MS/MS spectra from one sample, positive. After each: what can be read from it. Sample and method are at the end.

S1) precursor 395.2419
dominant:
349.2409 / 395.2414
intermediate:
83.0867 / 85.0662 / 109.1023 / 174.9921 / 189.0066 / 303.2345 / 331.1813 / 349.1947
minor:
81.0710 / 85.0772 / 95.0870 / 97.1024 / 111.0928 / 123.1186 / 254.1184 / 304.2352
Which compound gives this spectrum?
Small ions: 111.0928 C6H11N2+, 109.1023 C8H13+. No confident formula. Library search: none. RT 389 s.

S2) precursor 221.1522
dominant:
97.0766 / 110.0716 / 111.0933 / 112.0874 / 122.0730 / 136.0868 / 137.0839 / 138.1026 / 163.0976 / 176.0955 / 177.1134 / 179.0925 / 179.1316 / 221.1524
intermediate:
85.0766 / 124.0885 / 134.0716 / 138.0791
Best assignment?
Mass differences fit C2H7N to 176.0955. Small ions: 138.1026 C7H12N3+, 136.0868 C7H10N3+, 134.0716 C7H8N3+, 112.0874 C5H10N3+, 110.0716 C5H8N3+, 85.0766 C4H9N2+. Commonly read as 110.0716 (histidine immonium), though other structures fit. No confident formula. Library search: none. RT 391 s.

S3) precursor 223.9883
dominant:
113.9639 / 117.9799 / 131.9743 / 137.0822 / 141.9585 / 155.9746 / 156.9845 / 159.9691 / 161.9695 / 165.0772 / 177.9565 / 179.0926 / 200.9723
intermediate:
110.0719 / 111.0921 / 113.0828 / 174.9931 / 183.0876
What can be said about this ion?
Reads as inorganic or metal-containing ion. Confidence 0.80. RT 393 s.

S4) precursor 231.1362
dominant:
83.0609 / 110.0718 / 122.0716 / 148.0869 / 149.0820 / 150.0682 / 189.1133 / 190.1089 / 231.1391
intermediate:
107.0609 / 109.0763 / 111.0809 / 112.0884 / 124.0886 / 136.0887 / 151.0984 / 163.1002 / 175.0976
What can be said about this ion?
Small ions: 151.0984 C7H11N4+, 148.0869 C8H10N3+, 122.0716 C6H8N3+, 111.0809 C7H11O+, 110.0718 C5H8N3+, 109.0763 C6H9N2+, 83.0609 C4H7N2+. Commonly read as 110.0718 (histidine immonium), though other structures fit. No confident formula. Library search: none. RT 393 s.

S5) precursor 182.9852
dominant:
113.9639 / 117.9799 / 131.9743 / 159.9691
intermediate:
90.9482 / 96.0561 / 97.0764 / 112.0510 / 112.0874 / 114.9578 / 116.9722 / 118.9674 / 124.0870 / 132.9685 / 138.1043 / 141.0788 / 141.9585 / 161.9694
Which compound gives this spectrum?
Reads as inorganic or metal-containing ion. Confidence 0.80. RT 396 s.

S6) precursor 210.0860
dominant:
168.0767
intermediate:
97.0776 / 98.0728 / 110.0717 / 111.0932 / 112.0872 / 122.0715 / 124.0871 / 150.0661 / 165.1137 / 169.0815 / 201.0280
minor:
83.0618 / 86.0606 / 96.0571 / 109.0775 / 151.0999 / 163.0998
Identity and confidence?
Tentative composition C9H12N3O3+. Confidence 0.85. RT 396 s.
Assigned peaks: 86.0606 C4H8NO+; 110.0717 C5H8N3+; 112.0872 C5H10N3+ loss of C4H2O3; 122.0715 C6H8N3+ loss of C3H4O3; 124.0871 C6H10N3+ loss of C3H2O3; 150.0661 C7H8N3O+ loss of C2H4O2; 168.0767 C7H10N3O2+ loss of C2H2O

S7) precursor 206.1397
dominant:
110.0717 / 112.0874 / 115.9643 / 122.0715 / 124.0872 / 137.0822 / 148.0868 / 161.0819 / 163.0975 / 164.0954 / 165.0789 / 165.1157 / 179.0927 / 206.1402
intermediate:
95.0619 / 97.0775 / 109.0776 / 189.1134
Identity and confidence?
Tentative composition C10H16N5+. This spectrum alone may not be enough to confirm it. RT 398 s.

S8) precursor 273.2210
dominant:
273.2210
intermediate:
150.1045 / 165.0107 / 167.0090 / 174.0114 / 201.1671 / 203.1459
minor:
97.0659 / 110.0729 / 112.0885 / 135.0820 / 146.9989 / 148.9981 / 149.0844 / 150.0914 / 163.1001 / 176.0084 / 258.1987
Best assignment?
Tentative composition C19H29O+. A better scan would help confirm this. RT 398 s.

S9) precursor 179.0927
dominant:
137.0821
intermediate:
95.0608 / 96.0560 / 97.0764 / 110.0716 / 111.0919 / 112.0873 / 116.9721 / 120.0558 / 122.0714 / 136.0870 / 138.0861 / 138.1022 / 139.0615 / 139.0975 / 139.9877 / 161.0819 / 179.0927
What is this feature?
C8H11N4O+; most likely C8H10N4O as [M+H]+. No structure assigned. Confidence 0.83. RT 398 s.
Assigned peaks: 95.0608 C5H7N2+ loss of C3H4N2O; 96.0560 C4H6N3+ loss of C4H5NO; 97.0764 C5H9N2+ loss of C3H2N2O; 110.0716 C5H8N3+ loss of C3H3NO; 111.0919 C6H11N2+ loss of C2N2O; 112.0873 C5H10N3+ loss of C3HNO; 120.0558 C6H6N3+ loss of C2H5NO; 122.0714 C6H8N3+ loss of C2H3NO; 136.0870 C7H10N3+ loss of HNCO; 137.0821 C6H9N4+ loss of C2H2O; 139.0615 C5H7N4O+ loss of C3H4; 161.0819 C8H9N4+ loss of H2O; 179.0927 C8H11N4O+ (precursor)

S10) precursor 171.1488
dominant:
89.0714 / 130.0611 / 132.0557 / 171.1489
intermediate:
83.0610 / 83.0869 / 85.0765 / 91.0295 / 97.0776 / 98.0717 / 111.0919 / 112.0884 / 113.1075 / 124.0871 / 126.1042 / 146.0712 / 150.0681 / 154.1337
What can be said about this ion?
Tentative composition C9H19N2O+. This spectrum alone may not be enough to confirm it. RT 399 s.

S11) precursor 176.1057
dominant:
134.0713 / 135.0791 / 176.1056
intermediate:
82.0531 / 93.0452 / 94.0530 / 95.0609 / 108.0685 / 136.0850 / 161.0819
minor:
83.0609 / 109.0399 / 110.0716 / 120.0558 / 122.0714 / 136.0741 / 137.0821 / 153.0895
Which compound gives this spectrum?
Small ions: 134.0713 C7H8N3+. No confident formula. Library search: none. RT 401 s.

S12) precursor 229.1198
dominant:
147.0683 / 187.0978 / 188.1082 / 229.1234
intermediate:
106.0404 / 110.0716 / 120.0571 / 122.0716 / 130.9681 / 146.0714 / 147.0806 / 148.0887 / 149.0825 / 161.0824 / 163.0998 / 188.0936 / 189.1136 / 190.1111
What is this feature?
Tentative composition C11H13N6+. This spectrum alone may not be enough to confirm it. RT 401 s.

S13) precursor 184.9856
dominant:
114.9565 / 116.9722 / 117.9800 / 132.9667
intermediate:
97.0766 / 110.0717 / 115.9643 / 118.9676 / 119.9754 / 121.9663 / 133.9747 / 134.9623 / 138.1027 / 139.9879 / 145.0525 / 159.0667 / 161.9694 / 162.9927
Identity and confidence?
Reads as inorganic or metal-containing ion. Confidence 0.80. RT 401 s.

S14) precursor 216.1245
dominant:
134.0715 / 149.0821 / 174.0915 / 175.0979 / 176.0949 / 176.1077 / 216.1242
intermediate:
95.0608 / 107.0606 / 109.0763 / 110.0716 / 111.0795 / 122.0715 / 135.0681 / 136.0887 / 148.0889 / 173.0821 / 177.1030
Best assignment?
Tentative composition C11H14N5+. This spectrum alone may not be enough to confirm it. Confidence 0.80. RT 403 s.
Assigned peaks: 95.0608 C5H7N2+; 107.0606 C6H7N2+; 109.0763 C6H9N2+; 110.0716 C5H8N3+; 122.0715 C6H8N3+ loss of C5H6N2; 134.0715 C7H8N3+ loss of C4H6N2; 149.0821 C7H9N4+ loss of C4H5N; 173.0821 C9H9N4+ loss of C2H5N; 174.0915 C9H10N4+•; 175.0979 C9H11N4+ loss of C2H3N; 216.1242 C11H14N5+ (precursor)

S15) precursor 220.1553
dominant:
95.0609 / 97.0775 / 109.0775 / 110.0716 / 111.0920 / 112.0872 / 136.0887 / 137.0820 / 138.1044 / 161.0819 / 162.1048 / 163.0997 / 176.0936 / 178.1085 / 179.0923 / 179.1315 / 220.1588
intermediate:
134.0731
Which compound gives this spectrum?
Mass differences fit C3H6 to 178.1085, C3H9N to 161.0819. Small ions: 112.0872 C5H10N3+, 111.0920 C6H11N2+, 110.0716 C5H8N3+, 95.0609 C5H7N2+. Commonly read as 110.0716 (histidine immonium), though other structures fit. No confident formula. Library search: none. RT 404 s.

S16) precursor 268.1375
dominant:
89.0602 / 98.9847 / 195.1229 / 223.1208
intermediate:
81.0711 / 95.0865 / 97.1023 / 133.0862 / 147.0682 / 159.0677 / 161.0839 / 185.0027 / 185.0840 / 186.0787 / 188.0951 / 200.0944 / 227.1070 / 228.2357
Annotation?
Tentative composition C10H22NO7+. This spectrum alone may not be enough to confirm it. RT 404 s.

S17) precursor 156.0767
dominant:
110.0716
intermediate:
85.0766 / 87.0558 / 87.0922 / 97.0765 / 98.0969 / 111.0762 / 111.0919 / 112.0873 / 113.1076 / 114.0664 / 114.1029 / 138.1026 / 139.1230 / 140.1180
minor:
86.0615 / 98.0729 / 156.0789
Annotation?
[M+H]+ of C6H9N3O2; best candidate, uncertain: histidine, NC(Cc1c[nH]cn1)C(=O)O. Confidence 0.54. RT 404 s.
Structure candidates for C6H9N3O2 [M+H]+, most likely first: histidine, NC(Cc1c[nH]cn1)C(=O)O 54%; not listed 46%
Assigned peaks: 85.0766 C4H9N2+ loss of C2HNO2; 87.0558 C3H7N2O+ loss of C3H3NO; 97.0765 C5H9N2+ loss of CHNO2; 110.0716 C5H8N3+ loss of CH2O2; 112.0873 C5H10N3+ loss of CO2; 114.0664 C4H8N3O+ loss of C2H2O; 156.0789 C6H10N3O2+ (precursor)

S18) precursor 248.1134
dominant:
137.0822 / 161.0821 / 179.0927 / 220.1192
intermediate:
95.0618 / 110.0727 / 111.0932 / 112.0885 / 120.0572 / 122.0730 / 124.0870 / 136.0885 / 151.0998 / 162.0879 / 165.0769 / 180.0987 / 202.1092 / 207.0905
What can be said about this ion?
Mass differences fit CO to 220.1192, CH2O2 to 202.1092. Small ions: 124.0870 C6H10N3+. No confident formula. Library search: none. RT 405 s.

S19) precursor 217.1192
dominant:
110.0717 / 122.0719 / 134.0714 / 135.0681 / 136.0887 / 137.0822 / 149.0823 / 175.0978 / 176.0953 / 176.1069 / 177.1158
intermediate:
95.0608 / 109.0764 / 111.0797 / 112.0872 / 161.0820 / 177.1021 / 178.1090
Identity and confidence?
Small ions: 134.0714 C7H8N3+, 122.0719 C6H8N3+, 112.0872 C5H10N3+, 110.0717 C5H8N3+, 109.0764 C6H9N2+, 95.0608 C5H7N2+. Commonly read as 110.0717 (histidine immonium), though other structures fit. No confident formula. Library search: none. RT 409 s.

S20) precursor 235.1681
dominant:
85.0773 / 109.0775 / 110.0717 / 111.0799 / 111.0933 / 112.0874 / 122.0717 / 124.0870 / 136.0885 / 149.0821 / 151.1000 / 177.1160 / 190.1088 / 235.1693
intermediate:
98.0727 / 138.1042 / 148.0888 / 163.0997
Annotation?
Small ions: 124.0870 C6H10N3+, 122.0717 C6H8N3+, 112.0874 C5H10N3+, 110.0717 C5H8N3+. Commonly read as 110.0717 (histidine immonium), though other structures fit. No confident formula. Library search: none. RT 409 s.

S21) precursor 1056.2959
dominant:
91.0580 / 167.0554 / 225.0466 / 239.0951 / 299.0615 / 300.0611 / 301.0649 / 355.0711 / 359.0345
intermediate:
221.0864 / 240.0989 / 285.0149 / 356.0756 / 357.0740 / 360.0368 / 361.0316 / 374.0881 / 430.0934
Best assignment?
Reads as siloxane background ion. Confidence 0.95. RT 410 s.

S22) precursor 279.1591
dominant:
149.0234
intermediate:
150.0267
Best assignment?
C16H23O4+; most likely C16H22O4 as [M+H]+. No structure assigned. Likely class: Benzene and substituted derivatives. Confidence 0.99. RT 413 s.
Structure candidates for C16H22O4 [M+H]+, most likely first: Dibutyl phthalate, CCCCOC(=O)c1ccccc1C(=O)OCCCC 30%; Diisobutyl phthalate, CC(C)COC(=O)c1ccccc1C(=O)OCC(C)C 11%; not listed 59%
Assigned peaks: 149.0234 C8H5O3+

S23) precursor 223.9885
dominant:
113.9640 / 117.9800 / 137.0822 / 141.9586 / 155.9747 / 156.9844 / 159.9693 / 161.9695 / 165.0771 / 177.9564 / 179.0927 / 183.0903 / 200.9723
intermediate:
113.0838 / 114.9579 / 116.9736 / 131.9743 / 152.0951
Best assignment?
Reads as inorganic or metal-containing ion. A better scan would help confirm this. Confidence 0.78. RT 422 s.

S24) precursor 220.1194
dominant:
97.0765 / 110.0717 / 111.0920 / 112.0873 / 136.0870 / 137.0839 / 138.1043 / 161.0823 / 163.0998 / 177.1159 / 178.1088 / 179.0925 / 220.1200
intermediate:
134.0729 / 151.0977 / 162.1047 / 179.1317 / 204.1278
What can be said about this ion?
Tentative composition C10H14N5O+. Confidence 0.69. RT 422 s.
Assigned peaks: 97.0765 C5H9N2+; 110.0717 C5H8N3+; 111.0920 C6H11N2+; 112.0873 C5H10N3+; 136.0870 C7H10N3+ loss of C3H4N2O; 137.0839 C8H11NO+•; 151.0977 C7H11N4+ loss of C3H3NO; 161.0823 C8H9N4+ loss of C2H5NO; 178.1088 C8H12N5+ loss of C2H2O; 179.0925 C8H11N4O+ loss of C2H3N; 220.1200 C10H14N5O+ (precursor)

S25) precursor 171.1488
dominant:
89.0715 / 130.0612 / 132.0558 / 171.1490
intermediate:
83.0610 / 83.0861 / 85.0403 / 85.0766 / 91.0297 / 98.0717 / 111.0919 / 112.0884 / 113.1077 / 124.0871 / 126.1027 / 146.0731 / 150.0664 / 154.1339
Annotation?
Tentative composition C9H19N2O+. This spectrum alone may not be enough to confirm it. RT 423 s.

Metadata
Source: Homo sapiens
Acquired on: Q Exactive
Preparation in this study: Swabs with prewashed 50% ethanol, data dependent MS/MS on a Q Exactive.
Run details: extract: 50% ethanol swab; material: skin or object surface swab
Study: MS Group 4 Person 4.1 through 4.4
Accession: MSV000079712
